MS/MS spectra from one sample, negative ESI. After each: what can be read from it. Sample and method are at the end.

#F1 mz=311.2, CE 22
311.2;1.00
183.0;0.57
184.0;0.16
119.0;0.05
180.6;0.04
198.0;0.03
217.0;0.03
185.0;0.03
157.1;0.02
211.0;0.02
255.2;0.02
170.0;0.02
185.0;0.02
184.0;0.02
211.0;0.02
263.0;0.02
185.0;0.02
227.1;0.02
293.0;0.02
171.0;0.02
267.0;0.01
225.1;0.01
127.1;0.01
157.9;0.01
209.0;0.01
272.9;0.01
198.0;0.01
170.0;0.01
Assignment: Tentative composition C20H23O3-. This scan alone may not settle the call. RT 573 s.

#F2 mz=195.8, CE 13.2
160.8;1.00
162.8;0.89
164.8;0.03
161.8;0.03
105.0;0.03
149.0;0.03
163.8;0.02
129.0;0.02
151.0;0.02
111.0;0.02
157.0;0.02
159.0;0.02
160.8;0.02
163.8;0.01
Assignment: Reads as inorganic or metal-containing ion. This scan alone may not settle the call. RT 563 s.

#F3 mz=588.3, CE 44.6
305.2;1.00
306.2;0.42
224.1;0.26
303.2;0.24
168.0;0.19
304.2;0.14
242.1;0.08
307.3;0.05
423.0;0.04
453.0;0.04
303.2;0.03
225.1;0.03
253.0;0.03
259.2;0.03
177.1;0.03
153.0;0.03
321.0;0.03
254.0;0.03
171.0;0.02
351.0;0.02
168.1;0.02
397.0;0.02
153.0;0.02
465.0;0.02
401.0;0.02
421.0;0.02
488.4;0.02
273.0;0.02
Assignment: Tentative composition C27H52NNaO9P-. Another ion of the same compound would help confirm this. RT 547 s.

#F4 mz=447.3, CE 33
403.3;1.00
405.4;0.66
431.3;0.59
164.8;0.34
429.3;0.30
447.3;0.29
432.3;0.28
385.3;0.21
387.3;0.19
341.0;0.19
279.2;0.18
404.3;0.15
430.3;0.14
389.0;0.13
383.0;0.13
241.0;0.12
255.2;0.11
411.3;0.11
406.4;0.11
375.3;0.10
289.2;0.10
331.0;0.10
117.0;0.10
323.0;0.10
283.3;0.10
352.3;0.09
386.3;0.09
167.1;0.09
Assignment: Tentative composition C28H47O4-. This scan alone may not settle the call. RT 598 s.

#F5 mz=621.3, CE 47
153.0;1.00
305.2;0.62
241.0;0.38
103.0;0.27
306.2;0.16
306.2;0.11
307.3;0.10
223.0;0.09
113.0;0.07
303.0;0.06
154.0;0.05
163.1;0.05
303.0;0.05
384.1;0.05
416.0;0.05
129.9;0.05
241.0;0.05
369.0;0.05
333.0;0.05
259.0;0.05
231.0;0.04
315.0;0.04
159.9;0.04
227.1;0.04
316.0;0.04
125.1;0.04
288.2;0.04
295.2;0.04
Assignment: Tentative composition C29H48O12P-. The selected precursor is its M+2 isotope peak. RT 571 s.

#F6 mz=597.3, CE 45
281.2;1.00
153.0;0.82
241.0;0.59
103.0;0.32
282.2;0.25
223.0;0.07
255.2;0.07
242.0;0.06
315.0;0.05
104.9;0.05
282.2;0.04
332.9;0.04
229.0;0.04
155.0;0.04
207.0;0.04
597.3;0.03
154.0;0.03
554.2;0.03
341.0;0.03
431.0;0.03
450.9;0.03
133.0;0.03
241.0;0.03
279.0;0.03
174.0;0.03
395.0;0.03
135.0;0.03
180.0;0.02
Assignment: Tentative composition C27H48O12P-. The selected precursor is its M+2 isotope peak. RT 563 s.

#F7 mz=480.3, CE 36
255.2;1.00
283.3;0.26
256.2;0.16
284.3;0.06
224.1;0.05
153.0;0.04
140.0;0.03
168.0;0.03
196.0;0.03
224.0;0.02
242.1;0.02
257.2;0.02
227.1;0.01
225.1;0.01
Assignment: Tentative composition C23H45NO7P-. The selected precursor is its M+2 isotope peak. RT 565 s.

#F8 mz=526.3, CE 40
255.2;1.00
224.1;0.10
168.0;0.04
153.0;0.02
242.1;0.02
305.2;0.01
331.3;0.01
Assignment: Tentative composition C25H46NNaO7P-. Another ion of the same compound would help confirm this. RT 548 s.

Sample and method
Species: Homo sapiens
Mass spectrometer: Agilent 6550 QTOF
Preparation in this study: Chloroform-methanol (2:1) extraction split into aqueous and organic fractions, reconstituted in methanol-water with reserpine internal standard; HILIC and RPLC on Agilent 6550 Q-TOF, positive and negative ionization.
Sample metadata: method: RPLC negative mode; material: follicular fluid; sample source: Follicular fluid; fertility status: Control
Title: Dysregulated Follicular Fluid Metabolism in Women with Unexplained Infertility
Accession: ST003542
